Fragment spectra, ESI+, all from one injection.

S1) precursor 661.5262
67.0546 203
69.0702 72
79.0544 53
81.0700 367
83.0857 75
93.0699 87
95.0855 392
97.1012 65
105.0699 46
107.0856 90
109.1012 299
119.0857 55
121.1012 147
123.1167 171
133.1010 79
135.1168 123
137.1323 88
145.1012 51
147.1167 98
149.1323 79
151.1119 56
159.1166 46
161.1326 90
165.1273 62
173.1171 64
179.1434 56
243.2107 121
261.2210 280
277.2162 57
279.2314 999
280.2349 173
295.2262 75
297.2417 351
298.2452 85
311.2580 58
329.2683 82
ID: Small ions: 161.1326 C12H17+, 149.1323 C11H17+, 147.1167 C11H15+, 145.1012 C11H13+, 137.1323 C10H17+, 135.1168 C10H15+, 133.1010 C10H13+, 123.1167 C9H15+, 119.0857 C9H11+, 109.1012 C8H13+, 107.0856 C8H11+, 97.1012 C7H13+, 95.0855 C7H11+, 93.0699 C7H9+, 83.0857 C6H11+, 81.0700 C6H9+, 79.0544 C6H7+, 69.0702 C5H9+, 67.0546 C5H7+. Tentative formulas, best first: C37H73O9+ 0.49. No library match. tR 311 s.

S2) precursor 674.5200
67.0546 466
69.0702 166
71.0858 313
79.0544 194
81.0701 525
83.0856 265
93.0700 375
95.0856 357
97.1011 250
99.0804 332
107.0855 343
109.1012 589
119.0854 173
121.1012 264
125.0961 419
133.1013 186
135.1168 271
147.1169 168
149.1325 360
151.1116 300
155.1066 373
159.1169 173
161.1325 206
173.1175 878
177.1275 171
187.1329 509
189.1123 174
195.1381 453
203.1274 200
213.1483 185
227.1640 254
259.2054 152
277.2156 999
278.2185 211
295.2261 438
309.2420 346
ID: Small ions: 161.1325 C12H17+, 159.1169 C12H15+, 149.1325 C11H17+, 147.1169 C11H15+, 135.1168 C10H15+, 133.1013 C10H13+, 119.0854 C9H11+, 109.1012 C8H13+, 107.0855 C8H11+, 97.1011 C7H13+, 95.0856 C7H11+, 93.0700 C7H9+, 83.0856 C6H11+, 81.0701 C6H9+, 79.0544 C6H7+, 71.0858 C5H11+, 69.0702 C5H9+, 67.0546 C5H7+. Tentative formulas, best first: C37H72NO9+ 0.37. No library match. tR 316 s.

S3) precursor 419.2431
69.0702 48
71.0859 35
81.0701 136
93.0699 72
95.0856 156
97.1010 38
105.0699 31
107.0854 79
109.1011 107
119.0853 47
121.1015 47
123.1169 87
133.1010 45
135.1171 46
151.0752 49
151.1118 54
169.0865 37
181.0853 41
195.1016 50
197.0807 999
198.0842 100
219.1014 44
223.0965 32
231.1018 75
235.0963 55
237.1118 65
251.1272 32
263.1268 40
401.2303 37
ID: C24H35O6+; most likely C24H34O6 as [M+H]+. No structure assigned. Likely class: Prenol lipids. (p = 0.71). tR 319 s.
Assigned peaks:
- 237.1118 C13H17O4+
- 235.0963 C13H15O4+
- 231.1018 C14H15O3+
- 219.1014 C13H15O3+
- 197.0807 C10H13O4+
- 195.1016 C11H15O3+
- 181.0853 C10H13O3+
- 151.1118 C10H15O+
- 151.0752 C9H11O2+
- 135.1171 C10H15+
- 133.1010 C10H13+
- 123.1169 C9H15+
- 119.0853 C9H11+
- 109.1011 C8H13+
- 107.0854 C8H11+
- 95.0856 C7H11+
- 93.0699 C7H9+
- 81.0701 C6H9+
- 69.0702 C5H9+

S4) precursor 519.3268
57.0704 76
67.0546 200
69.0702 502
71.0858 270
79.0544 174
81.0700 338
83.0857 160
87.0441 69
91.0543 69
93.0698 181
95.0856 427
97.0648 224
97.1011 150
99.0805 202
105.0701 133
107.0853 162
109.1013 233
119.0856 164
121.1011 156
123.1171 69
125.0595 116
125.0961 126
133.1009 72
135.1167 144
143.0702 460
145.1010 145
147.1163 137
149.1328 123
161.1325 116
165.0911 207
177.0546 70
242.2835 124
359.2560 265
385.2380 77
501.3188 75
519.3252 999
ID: Ion formula probably C25H52KO8+. Another ion of the same compound would help confirm this. (p = 0.65). tR 320 s.
Assigned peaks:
- 519.3252 C25H52KO8+ (precursor)
- 501.3188 C25H50KO7+ (H2O lost)
- 385.2380 C19H38KO5+
- 165.0911 C10H13O2+
- 161.1325 C12H17+
- 149.1328 C11H17+
- 147.1163 C11H15+
- 145.1010 C11H13+
- 143.0702 C7H11O3+
- 135.1167 C10H15+
- 133.1009 C10H13+
- 125.0961 C8H13O+
- 125.0595 C7H9O2+
- 123.1171 C9H15+
- 119.0856 C9H11+
- 109.1013 C8H13+
- 107.0853 C8H11+
- 105.0701 C8H9+
- 99.0805 C6H11O+
- 97.1011 C7H13+
- 97.0648 C6H9O+
- 95.0856 C7H11+
- 93.0698 C7H9+
- 91.0543 C7H7+
- 87.0441 C4H7O2+
- 83.0857 C6H11+
- 81.0700 C6H9+
- 79.0544 C6H7+
- 71.0858 C5H11+
- 69.0702 C5H9+
- 67.0546 C5H7+
- 57.0704 C4H9+

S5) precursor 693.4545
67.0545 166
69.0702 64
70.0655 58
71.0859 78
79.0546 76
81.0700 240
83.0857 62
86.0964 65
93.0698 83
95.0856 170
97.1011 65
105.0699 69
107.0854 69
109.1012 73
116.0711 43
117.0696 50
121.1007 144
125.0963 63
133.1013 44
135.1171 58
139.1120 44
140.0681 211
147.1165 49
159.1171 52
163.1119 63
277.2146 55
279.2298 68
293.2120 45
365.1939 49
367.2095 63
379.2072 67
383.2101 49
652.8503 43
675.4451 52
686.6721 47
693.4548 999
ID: Losses from the precursor: H2O to 675.4451. Small ions: 159.1171 C12H15+, 135.1171 C10H15+, 133.1013 C10H13+, 117.0696 C9H9+, 116.0711 C5H10NO2+, 109.1012 C8H13+, 107.0854 C8H11+, 105.0699 C8H9+, 97.1011 C7H13+, 95.0856 C7H11+, 93.0698 C7H9+, 86.0964 C5H12N+, 83.0857 C6H11+, 81.0700 C6H9+, 79.0546 C6H7+, 71.0859 C5H11+, 70.0655 C4H8N+, 69.0702 C5H9+, 67.0545 C5H7+. Formula: undetermined. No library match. tR 312 s.

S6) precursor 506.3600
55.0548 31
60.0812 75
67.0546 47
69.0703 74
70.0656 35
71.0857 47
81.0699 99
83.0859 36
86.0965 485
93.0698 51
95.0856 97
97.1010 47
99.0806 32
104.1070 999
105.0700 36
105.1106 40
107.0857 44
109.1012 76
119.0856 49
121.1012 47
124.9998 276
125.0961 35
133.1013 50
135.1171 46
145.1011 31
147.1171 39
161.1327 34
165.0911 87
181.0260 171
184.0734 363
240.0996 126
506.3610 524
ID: C26H53NO6P+; most likely C26H52NO6P as [M+H]+. No structure assigned. Likely class: Glycerophospholipids. (p = 0.90). tR 317 s.
Assigned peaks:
- 506.3610 C26H53NO6P+ (precursor)
- 240.0996 C8H19NO5P+
- 184.0734 C5H15NO4P+
- 181.0260 C5H10O5P+
- 165.0911 C10H13O2+
- 135.1171 C10H15+
- 133.1013 C10H13+
- 124.9998 C2H6O4P+
- 119.0856 C9H11+
- 109.1012 C8H13+
- 107.0857 C8H11+
- 104.1070 C5H14NO+
- 97.1010 C7H13+
- 95.0856 C7H11+
- 93.0698 C7H9+
- 86.0965 C5H12N+
- 81.0699 C6H9+
- 71.0857 C5H11+
- 69.0703 C5H9+
- 67.0546 C5H7+
- 60.0812 C3H10N+

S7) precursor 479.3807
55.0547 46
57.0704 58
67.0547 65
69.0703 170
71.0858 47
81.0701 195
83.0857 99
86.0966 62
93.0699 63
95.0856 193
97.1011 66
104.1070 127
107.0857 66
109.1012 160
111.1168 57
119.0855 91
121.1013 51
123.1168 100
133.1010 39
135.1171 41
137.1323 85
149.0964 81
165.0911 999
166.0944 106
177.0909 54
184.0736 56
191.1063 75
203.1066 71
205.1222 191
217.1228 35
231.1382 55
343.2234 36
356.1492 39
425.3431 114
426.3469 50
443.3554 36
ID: Ion formula probably C28H51N2O4+. Another ion of the same compound would help confirm this. (p = 0.57). tR 317 s.
Assigned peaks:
- 231.1382 C15H19O2+
- 205.1222 C13H17O2+
- 203.1066 C13H15O2+
- 191.1063 C12H15O2+
- 177.0909 C11H13O2+
- 165.0911 C10H13O2+
- 149.0964 C10H13O+
- 137.1323 C10H17+
- 135.1171 C10H15+
- 123.1168 C9H15+
- 119.0855 C9H11+
- 111.1168 C8H15+
- 109.1012 C8H13+
- 107.0857 C8H11+
- 104.1070 C5H14NO+
- 97.1011 C7H13+
- 95.0856 C7H11+
- 93.0699 C7H9+
- 86.0966 C5H12N+
- 83.0857 C6H11+
- 81.0701 C6H9+
- 71.0858 C5H11+
- 69.0703 C5H9+
- 67.0547 C5H7+
- 57.0704 C4H9+
- 55.0547 C4H7+

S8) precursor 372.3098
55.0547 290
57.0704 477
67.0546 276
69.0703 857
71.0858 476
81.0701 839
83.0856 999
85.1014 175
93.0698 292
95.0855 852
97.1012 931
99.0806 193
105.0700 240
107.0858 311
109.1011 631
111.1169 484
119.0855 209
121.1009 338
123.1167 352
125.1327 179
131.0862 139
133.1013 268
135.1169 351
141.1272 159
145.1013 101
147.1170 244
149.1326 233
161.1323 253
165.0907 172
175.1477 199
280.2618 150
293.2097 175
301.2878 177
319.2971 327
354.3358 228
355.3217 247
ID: C21H42NO4+; most likely C21H38O4 as [M+NH4]+. No structure assigned. (p = 0.89). tR 317 s.
Assigned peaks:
- 280.2618 C18H34NO+ (C3H8O3 lost)
- 175.1477 C13H19+
- 165.0907 C10H13O2+
- 161.1323 C12H17+
- 149.1326 C11H17+
- 147.1170 C11H15+
- 145.1013 C11H13+
- 141.1272 C9H17O+
- 135.1169 C10H15+
- 133.1013 C10H13+
- 131.0862 C10H11+
- 125.1327 C9H17+
- 123.1167 C9H15+
- 119.0855 C9H11+
- 111.1169 C8H15+
- 109.1011 C8H13+
- 107.0858 C8H11+
- 105.0700 C8H9+
- 99.0806 C6H11O+
- 97.1012 C7H13+
- 95.0855 C7H11+
- 93.0698 C7H9+
- 85.1014 C6H13+
- 83.0856 C6H11+
- 81.0701 C6H9+
- 71.0858 C5H11+
- 69.0703 C5H9+
- 67.0546 C5H7+
- 57.0704 C4H9+
- 55.0547 C4H7+

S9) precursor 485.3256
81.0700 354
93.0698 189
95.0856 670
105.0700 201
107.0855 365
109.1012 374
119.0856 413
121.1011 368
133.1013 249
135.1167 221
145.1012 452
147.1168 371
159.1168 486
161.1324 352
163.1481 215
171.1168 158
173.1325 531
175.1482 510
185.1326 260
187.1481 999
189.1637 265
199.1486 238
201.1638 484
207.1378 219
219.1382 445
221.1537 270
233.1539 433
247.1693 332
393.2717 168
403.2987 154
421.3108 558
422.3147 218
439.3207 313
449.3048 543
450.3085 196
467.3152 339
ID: Losses from the precursor: H2O to 467.3152, 2 H2O to 449.3048, CH2O2 to 439.3207, CH2O2 + H2O to 421.3108. Small ions: 173.1325 C13H17+, 171.1168 C13H15+, 163.1481 C12H19+, 161.1324 C12H17+, 159.1168 C12H15+, 147.1168 C11H15+, 145.1012 C11H13+, 135.1167 C10H15+, 133.1013 C10H13+, 119.0856 C9H11+, 109.1012 C8H13+, 107.0855 C8H11+, 105.0700 C8H9+, 95.0856 C7H11+, 93.0698 C7H9+, 81.0700 C6H9+. Formula: undetermined. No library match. tR 312 s.

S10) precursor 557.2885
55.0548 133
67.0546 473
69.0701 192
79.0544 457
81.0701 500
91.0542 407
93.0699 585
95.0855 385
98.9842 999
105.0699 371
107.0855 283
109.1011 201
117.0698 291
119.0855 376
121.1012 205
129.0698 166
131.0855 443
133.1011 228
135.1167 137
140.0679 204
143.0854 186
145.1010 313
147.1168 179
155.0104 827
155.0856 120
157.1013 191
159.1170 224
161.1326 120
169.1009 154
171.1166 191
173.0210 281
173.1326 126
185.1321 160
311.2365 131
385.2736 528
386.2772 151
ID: A weak lead: LPG 22:6, C28H45O9P, [M+H]+. (p = 0.63). tR 318 s.
Assigned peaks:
- 185.1321 C14H17+
- 173.1326 C13H17+
- 173.0210 C3H10O6P+
- 171.1166 C13H15+
- 169.1009 C13H13+
- 161.1326 C12H17+
- 159.1170 C12H15+
- 157.1013 C12H13+
- 155.0856 C12H11+
- 155.0104 C3H8O5P+
- 147.1168 C11H15+
- 145.1010 C11H13+
- 143.0854 C11H11+
- 135.1167 C10H15+
- 133.1011 C10H13+
- 131.0855 C10H11+
- 129.0698 C10H9+
- 119.0855 C9H11+
- 117.0698 C9H9+
- 109.1011 C8H13+
- 107.0855 C8H11+
- 105.0699 C8H9+
- 98.9842 H4O4P+
- 95.0855 C7H11+
- 93.0699 C7H9+
- 91.0542 C7H7+
- 81.0701 C6H9+
- 79.0544 C6H7+
- 69.0701 C5H9+
- 67.0546 C5H7+
- 55.0548 C4H7+

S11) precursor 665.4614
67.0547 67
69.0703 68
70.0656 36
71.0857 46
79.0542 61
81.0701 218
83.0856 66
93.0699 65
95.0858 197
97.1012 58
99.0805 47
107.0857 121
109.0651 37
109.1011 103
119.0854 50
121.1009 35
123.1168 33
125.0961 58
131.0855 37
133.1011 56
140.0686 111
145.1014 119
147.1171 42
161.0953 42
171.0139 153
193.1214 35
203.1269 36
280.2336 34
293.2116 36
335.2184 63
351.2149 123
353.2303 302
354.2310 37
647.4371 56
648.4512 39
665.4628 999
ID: Small ions: 147.1171 C11H15+, 145.1014 C11H13+, 133.1011 C10H13+, 131.0855 C10H11+, 123.1168 C9H15+, 119.0854 C9H11+, 109.1011 C8H13+, 107.0857 C8H11+, 97.1012 C7H13+, 95.0858 C7H11+, 93.0699 C7H9+, 83.0856 C6H11+, 81.0701 C6H9+, 79.0542 C6H7+, 71.0857 C5H11+, 70.0656 C4H8N+, 69.0703 C5H9+, 67.0547 C5H7+. Formula: undetermined. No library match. tR 312 s.

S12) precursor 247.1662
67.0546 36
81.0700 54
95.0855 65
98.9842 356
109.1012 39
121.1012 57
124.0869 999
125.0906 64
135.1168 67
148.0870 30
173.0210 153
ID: Ion formula probably C12H19N6+. (p = 0.81). tR 317 s.
Assigned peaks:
- 124.0869 C6H10N3+
- 95.0855 C7H11+
- 81.0700 C6H9+

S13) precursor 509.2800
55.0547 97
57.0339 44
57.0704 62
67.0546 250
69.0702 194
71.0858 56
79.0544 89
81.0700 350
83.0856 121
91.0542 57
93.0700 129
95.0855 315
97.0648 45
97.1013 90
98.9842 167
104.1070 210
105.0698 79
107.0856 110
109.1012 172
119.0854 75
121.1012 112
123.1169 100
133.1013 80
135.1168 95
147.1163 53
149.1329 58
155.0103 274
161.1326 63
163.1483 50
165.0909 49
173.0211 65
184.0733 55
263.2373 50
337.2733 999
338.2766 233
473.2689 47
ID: Small ions: 161.1326 C12H17+, 149.1329 C11H17+, 135.1168 C10H15+, 133.1013 C10H13+, 123.1169 C9H15+, 119.0854 C9H11+, 109.1012 C8H13+, 107.0856 C8H11+, 105.0698 C8H9+, 104.1070 C5H14NO+, 97.1013 C7H13+, 95.0855 C7H11+, 93.0700 C7H9+, 91.0542 C7H7+, 83.0856 C6H11+, 81.0700 C6H9+, 79.0544 C6H7+, 71.0858 C5H11+, 69.0702 C5H9+, 67.0546 C5H7+, 57.0704 C4H9+, 55.0547 C4H7+. Formula: undetermined. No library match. tR 319 s.

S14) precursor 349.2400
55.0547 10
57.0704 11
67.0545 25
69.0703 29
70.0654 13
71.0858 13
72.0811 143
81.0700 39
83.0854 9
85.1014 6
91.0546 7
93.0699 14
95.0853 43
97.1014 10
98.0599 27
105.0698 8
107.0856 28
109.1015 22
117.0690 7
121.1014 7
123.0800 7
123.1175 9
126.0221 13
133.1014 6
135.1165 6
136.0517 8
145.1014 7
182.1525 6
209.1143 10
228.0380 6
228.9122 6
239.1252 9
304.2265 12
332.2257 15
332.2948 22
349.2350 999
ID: Small ions: 145.1014 C11H13+, 123.1175 C9H15+, 109.1015 C8H13+, 107.0856 C8H11+, 105.0698 C8H9+, 97.1014 C7H13+, 95.0853 C7H11+, 93.0699 C7H9+, 83.0854 C6H11+, 81.0700 C6H9+, 72.0811 C4H10N+, 71.0858 C5H11+, 70.0654 C4H8N+, 69.0703 C5H9+, 67.0545 C5H7+, 57.0704 C4H9+, 55.0547 C4H7+. Formula: undetermined. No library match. tR 314 s.

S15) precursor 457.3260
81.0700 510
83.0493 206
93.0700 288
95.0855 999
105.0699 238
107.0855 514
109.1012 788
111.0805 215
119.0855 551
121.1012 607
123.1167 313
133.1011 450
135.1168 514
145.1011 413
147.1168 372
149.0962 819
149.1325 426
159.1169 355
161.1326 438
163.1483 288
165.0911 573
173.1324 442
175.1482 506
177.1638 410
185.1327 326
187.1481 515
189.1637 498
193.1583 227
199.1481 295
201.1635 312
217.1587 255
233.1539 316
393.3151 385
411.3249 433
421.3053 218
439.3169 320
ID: Losses from the precursor: H2O to 439.3169, 2 H2O to 421.3053. Tentative formulas, best first: C24H45N2O6+ 0.56. The first would be C24H44N2O6 as [M+H]+. Assuming C24H45N2O6+: fragments: 439.3169 C24H43N2O5+, 421.3053 C24H41N2O4+, 411.3249 C23H43N2O4+, 233.1539 C15H21O2+, 217.1587 C15H21O+, 201.1635 C15H21+, 199.1481 C15H19+, 193.1583 C13H21O+, 189.1637 C14H21+, 187.1481 C14H19+, 185.1327 C14H17+, 177.1638 C13H21+, 175.1482 C13H19+, 173.1324 C13H17+, 165.0911 C10H13O2+, 163.1483 C12H19+, 161.1326 C12H17+, 159.1169 C12H15+, 149.1325 C11H17+, 149.0962 C10H13O+, 147.1168 C11H15+, 145.1011 C11H13+, 135.1168 C10H15+, 133.1011 C10H13+, 123.1167 C9H15+, 119.0855 C9H11+, 111.0805 C7H11O+, 109.1012 C8H13+, 107.0855 C8H11+, 105.0699 C8H9+, 95.0855 C7H11+, 93.0700 C7H9+, 83.0493 C5H7O+, 81.0700 C6H9+. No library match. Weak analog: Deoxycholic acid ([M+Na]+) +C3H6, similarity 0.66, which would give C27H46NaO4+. tR 313 s.

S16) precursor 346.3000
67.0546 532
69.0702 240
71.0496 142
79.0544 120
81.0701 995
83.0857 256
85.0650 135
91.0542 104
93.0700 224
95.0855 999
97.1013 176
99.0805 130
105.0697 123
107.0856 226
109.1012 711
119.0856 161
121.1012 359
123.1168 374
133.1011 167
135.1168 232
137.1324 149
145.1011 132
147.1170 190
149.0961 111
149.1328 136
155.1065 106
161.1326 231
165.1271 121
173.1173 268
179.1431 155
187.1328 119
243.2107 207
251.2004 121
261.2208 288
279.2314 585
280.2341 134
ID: Small ions: 145.1011 C11H13+, 137.1324 C10H17+, 135.1168 C10H15+, 133.1011 C10H13+, 123.1168 C9H15+, 119.0856 C9H11+, 109.1012 C8H13+, 107.0856 C8H11+, 105.0697 C8H9+, 97.1013 C7H13+, 95.0855 C7H11+, 93.0700 C7H9+, 91.0542 C7H7+, 83.0857 C6H11+, 81.0701 C6H9+, 79.0544 C6H7+, 69.0702 C5H9+, 67.0546 C5H7+. Formula: undetermined. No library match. tR 311 s.

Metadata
Organism: Mus musculus
Acquired on: Q Exactive
Preparation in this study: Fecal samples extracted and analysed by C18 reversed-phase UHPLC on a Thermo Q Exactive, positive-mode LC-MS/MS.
Sample: time: before sleep disruption; medium: regular chow diet; treatment: control (no sleep disruption); method: C18 RP UHPLC, Q Exactive, positive mode; material: feces; latitude and longitude as deposited: 42.06 N, 87.67 W; strain: C57BL/6N
Study: ONR MouseStudy
